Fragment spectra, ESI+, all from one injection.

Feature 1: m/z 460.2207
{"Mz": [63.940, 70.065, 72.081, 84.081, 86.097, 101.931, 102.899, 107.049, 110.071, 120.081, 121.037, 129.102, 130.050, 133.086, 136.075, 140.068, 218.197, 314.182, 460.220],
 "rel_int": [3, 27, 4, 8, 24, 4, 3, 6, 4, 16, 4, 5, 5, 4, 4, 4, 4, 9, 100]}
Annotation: Tentatively Dicoumaroyl Spermidine, O=C(C=Cc1ccc(O)cc1)NCCCCNCCCNC(=O)C=Cc1ccc(O)cc1 or a related isomer (C25H31N3O4, [M+Na]+). This ion alone may not settle the call. Retention time: 3.0 min.
Peaks: m/z 70.065 C4H8N+; m/z 72.081 C4H10N+; m/z 84.081 C5H10N+; m/z 86.097 C5H12N+; m/z 107.049 C7H7O+; m/z 110.071 C5H8N3+; m/z 120.081 C8H10N+; m/z 121.037 C4H6N2NaO+; m/z 129.102 C6H13N2O+; m/z 130.050 C5H8NO3+; m/z 136.075 C8H10NO+; m/z 140.068 C5H11NNaO2+; m/z 460.220 precursor

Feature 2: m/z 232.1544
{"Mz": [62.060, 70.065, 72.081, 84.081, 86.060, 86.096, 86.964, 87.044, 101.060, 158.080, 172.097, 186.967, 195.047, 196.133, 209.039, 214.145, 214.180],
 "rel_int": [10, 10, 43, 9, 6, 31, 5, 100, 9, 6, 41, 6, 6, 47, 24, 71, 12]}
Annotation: Losses from the precursor: H2O to 214.145, 2 H2O to 196.133, C6H10O4 to 86.096. Small ions: 172.097 C8H14NO3+, 101.060 C5H9O2+, 87.044 C4H7O2+, 86.096 C5H12N+, 86.060 C4H8NO+, 84.081 C5H10N+, 72.081 C4H10N+, 70.065 C4H8N+, 62.060 C2H8NO+. Commonly read as 86.096 (leucine or isoleucine immonium), though other structures fit. No formula scored well. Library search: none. Retention time: 2.6 min.

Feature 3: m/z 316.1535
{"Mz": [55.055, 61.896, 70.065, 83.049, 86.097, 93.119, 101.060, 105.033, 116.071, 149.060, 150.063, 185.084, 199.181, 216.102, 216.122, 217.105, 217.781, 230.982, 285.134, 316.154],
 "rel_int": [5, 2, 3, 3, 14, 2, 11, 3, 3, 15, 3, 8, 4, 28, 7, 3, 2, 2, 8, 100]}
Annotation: Ion formula probably C18H22NO4+. Retention time: 1.3 min.
Peaks: m/z 55.055 C4H7+; m/z 70.065 C4H8N+; m/z 83.049 C5H7O+; m/z 86.097 C5H12N+; m/z 101.060 C5H9O2+; m/z 105.033 C7H5O+; m/z 116.071 C5H10NO2+; m/z 149.060 C9H9O2+; m/z 185.084 C12H11NO+•; m/z 216.102 C13H14NO2+; m/z 216.122 C10H18NO4+; m/z 316.154 precursor

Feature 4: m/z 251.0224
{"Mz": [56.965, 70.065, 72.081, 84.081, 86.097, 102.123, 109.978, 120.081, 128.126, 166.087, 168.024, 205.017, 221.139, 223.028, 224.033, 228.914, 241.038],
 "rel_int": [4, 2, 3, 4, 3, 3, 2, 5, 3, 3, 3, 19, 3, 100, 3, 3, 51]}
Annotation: Reads as metal adduct ion. Retention time: 2.6 min.

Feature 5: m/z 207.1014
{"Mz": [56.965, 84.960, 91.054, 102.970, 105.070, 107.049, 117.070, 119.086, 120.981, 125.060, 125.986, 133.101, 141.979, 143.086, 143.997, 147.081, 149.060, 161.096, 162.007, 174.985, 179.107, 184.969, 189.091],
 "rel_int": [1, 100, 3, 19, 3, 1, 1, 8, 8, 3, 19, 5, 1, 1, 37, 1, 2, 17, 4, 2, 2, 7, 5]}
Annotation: Likely calcium adduct ion: CaC6H19N2O3+. Retention time: 2.7 min.

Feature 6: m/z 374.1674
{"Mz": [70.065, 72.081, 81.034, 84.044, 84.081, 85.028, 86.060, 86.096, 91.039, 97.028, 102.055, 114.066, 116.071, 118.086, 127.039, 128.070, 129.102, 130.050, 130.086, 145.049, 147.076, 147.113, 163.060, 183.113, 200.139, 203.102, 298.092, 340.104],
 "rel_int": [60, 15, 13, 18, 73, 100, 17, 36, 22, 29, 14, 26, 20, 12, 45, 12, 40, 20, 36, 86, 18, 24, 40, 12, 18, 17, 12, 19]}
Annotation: Small ions: 163.060 C6H11O5+, 147.113 C6H15N2O2+, 147.076 C5H11N2O3+, 145.049 C6H9O4+, 130.086 C6H12NO2+, 130.050 C5H8NO3+, 129.102 C6H13N2O+, 128.070 C6H10NO2+, 127.039 C6H7O3+, 118.086 C5H12NO2+, 116.071 C5H10NO2+, 114.066 C4H8N3O+, 102.055 C4H8NO2+, 97.028 C5H5O2+, 91.039 C3H7O3+, 86.096 C5H12N+, 86.060 C4H8NO+, 85.028 C4H5O2+, 84.081 C5H10N+, 84.044 C4H6NO+, 81.034 C5H5O+, 72.081 C4H10N+, 70.065 C4H8N+. Commonly read as 163.060 (hexose oxonium), 86.096 (leucine or isoleucine immonium), 84.081 (lysine or pipecolate immonium), though other structures fit. No formula scored well. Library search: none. Retention time: 0.3 min.

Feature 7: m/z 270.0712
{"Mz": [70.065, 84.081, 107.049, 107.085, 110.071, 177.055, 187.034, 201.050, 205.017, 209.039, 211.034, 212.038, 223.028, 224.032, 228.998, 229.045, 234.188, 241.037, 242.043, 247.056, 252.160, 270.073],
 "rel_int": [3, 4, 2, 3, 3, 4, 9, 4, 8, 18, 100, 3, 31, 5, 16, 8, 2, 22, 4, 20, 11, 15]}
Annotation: Likely calcium adduct ion: CaC10H18N2O2S+. Retention time: 2.6 min.

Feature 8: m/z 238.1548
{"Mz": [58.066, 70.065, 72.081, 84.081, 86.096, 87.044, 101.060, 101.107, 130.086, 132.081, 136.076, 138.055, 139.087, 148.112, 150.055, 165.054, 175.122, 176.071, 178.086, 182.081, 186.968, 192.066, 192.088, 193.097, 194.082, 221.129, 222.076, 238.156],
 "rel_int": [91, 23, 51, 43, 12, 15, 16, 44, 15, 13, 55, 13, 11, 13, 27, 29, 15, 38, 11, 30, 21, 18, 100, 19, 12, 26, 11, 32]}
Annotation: Likely formula C12H19N3O2 ([M+H]+, ion C12H20N3O2+). Retention time: 0.5 min.
Peaks: m/z 58.066 C3H8N+; m/z 70.065 C4H8N+; m/z 72.081 C4H10N+; m/z 84.081 C5H10N+; m/z 86.096 C5H12N+; m/z 87.044 C4H7O2+; m/z 101.060 C5H9O2+; m/z 101.107 C5H13N2+; m/z 130.086 C6H12NO2+; m/z 132.081 C9H10N+; m/z 136.076 C8H10NO+; m/z 138.055 C7H8NO2+; m/z 139.087 C7H11N2O+ (C5H9NO lost); m/z 148.112 C10H14N+ (C2H6N2O2 lost); m/z 150.055 C8H8NO2+ (C4H12N2 lost); m/z 175.122 C11H15N2+ (CH5NO2 lost); m/z 178.086 C10H12NO2+ (C2H8N2 lost); m/z 193.097 C10H13N2O2+ (C2H7N lost); m/z 221.129 C12H17N2O2+ (NH3 lost); m/z 238.156 precursor

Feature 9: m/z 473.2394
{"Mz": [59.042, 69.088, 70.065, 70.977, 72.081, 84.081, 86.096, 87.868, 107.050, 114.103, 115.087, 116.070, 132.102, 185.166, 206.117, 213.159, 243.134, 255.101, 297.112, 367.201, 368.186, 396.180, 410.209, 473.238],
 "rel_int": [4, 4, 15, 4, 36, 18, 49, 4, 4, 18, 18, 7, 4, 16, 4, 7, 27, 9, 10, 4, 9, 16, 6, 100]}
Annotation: Likely formula C24H32N4O6 ([M+H]+, ion C24H33N4O6+). This scan alone may not settle the call. Retention time: 3.0 min.
Peaks: m/z 70.065 C4H8N+; m/z 72.081 C4H10N+; m/z 84.081 C5H10N+; m/z 86.096 C5H12N+; m/z 107.050 C7H7O+; m/z 114.103 C5H12N3+; m/z 115.087 C5H11N2O+; m/z 116.070 C5H10NO2+; m/z 132.102 C6H14NO2+; m/z 185.166 C10H21N2O+; m/z 206.117 C12H16NO2+; m/z 213.159 C11H21N2O2+; m/z 243.134 C11H19N2O4+; m/z 255.101 C16H15O3+; m/z 297.112 C18H17O4+; m/z 367.201 C22H27N2O3+; m/z 368.186 C22H26NO4+; m/z 396.180 C23H26NO5+ (CH7N3O lost); m/z 410.209 C23H28N3O4+ (CH5NO2 lost); m/z 473.238 precursor

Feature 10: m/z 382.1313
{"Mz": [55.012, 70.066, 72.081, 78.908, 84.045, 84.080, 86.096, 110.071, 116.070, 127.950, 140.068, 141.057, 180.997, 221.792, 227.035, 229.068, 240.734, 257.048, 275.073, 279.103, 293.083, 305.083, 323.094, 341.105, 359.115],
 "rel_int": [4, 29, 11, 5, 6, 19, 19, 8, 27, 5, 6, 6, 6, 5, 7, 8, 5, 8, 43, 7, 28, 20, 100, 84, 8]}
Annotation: Small ions: 116.070 C5H10NO2+, 110.071 C5H8N3+, 86.096 C5H12N+, 84.080 C5H10N+, 84.045 C4H6NO+, 72.081 C4H10N+, 70.066 C4H8N+. Commonly read as 86.096 (leucine or isoleucine immonium), 84.080 (lysine or pipecolate immonium), 70.066 (proline immonium), though other structures fit. No formula scored well. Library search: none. Retention time: 2.4 min.

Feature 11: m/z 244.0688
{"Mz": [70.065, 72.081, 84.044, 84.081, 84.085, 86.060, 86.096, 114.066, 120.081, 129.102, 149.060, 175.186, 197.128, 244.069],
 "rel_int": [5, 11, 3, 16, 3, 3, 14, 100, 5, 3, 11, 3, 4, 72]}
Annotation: Likely formula C10H11N3O3 ([M+Na]+, ion C10H11N3NaO3+). This ion alone may not settle the call. Retention time: 0.7 min.
Peaks: m/z 70.065 C4H8N+; m/z 114.066 C4H8N3O+; m/z 120.081 C8H10N+; m/z 149.060 C9H9O2+ (CH2N3NaO lost); m/z 244.069 precursor

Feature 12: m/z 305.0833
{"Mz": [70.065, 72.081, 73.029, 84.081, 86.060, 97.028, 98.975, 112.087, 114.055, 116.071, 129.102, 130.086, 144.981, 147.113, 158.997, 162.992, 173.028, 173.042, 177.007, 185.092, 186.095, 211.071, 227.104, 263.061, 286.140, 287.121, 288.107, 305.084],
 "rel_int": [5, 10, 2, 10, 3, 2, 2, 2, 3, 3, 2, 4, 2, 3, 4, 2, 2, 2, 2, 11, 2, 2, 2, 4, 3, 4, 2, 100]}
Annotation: Losses from the precursor: C5H8O4 to 173.042. Small ions: 112.087 C5H10N3+, 97.028 C5H5O2+, 86.060 C4H8NO+, 84.081 C5H10N+, 73.029 C3H5O2+, 72.081 C4H10N+, 70.065 C4H8N+. Commonly read as 84.081 (lysine or pipecolate immonium), 70.065 (proline immonium), though other structures fit. No formula scored well. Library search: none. Retention time: 0.3 min.

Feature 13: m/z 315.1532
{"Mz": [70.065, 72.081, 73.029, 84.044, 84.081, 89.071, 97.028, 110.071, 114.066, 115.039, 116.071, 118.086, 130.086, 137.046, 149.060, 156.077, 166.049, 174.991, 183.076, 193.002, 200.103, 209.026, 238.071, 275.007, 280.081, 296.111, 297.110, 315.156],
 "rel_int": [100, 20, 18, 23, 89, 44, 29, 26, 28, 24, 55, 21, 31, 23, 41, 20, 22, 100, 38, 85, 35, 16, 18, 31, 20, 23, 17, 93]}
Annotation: Small ions: 156.077 C6H10N3O2+, 137.046 C5H5N4O+, 130.086 C6H12NO2+, 118.086 C5H12NO2+, 116.071 C5H10NO2+, 115.039 C5H7O3+, 114.066 C4H8N3O+, 110.071 C5H8N3+, 97.028 C5H5O2+, 89.071 C3H9N2O+, 84.081 C5H10N+, 84.044 C4H6NO+, 73.029 C3H5O2+, 72.081 C4H10N+, 70.065 C4H8N+. Commonly read as 110.071 (histidine immonium), 84.081 (lysine or pipecolate immonium), 84.044 (glutamate or glutamine fragment), though other structures fit. No formula scored well. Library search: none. Retention time: 0.4 min.

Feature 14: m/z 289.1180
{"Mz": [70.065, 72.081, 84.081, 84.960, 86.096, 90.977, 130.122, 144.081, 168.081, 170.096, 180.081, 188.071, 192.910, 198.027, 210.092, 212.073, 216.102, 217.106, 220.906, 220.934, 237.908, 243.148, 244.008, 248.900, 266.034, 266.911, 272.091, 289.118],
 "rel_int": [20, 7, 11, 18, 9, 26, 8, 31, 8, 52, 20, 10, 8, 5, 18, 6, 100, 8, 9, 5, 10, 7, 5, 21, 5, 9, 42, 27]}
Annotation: Likely formula C15H16N2O4 ([M+H]+, ion C15H17N2O4+). This scan alone may not settle the call. Retention time: 2.3 min.
Ranked candidates for C15H16N2O4 [M+H]+: 39% O=C(O)CCC1NC(C(=O)O)Cc2c1[nH]c1ccccc21; 61% not listed
Peaks: m/z 70.065 C4H8N+; m/z 72.081 C4H10N+; m/z 84.081 C5H10N+; m/z 86.096 C5H12N+; m/z 144.081 C10H10N+; m/z 168.081 C12H10N+; m/z 170.096 C12H12N+; m/z 180.081 C13H10N+; m/z 188.071 C11H10NO2+; m/z 210.092 C14H12NO+ (CH5NO3 lost); m/z 216.102 C13H14NO2+ (C2H3NO2 lost); m/z 272.091 C15H14NO4+ (NH3 lost); m/z 289.118 precursor

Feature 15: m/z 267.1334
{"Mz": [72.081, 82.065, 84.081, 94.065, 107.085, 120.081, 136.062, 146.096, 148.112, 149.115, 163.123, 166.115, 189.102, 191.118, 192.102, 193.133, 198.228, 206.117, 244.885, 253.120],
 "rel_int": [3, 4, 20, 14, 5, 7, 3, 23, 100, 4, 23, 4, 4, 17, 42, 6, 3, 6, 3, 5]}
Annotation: Ion formula probably C13H19N2O4+. Retention time: 2.2 min.
Peaks: m/z 84.081 C5H10N+; m/z 94.065 C6H8N+; m/z 107.085 C8H11+; m/z 120.081 C8H10N+; m/z 146.096 C10H12N+; m/z 148.112 C10H14N+; m/z 163.123 C10H15N2+; m/z 191.118 C11H15N2O+ (C2H4O3 lost); m/z 192.102 C11H14NO2+ (C2H5NO2 lost); m/z 193.133 C11H17N2O+ (C2H2O3 lost); m/z 206.117 C12H16NO2+ (CH3NO2 lost)

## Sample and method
Organism or sample type: Mus musculus
Instrument: Q Exactive
Study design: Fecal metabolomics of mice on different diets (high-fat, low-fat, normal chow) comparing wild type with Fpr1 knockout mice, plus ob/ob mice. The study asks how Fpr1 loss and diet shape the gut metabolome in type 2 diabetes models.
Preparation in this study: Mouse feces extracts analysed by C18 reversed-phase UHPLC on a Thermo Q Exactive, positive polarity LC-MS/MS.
Run details: genotype: wild type; medium: normal chow diet; material: feces
Data set: SEED - Fpr1
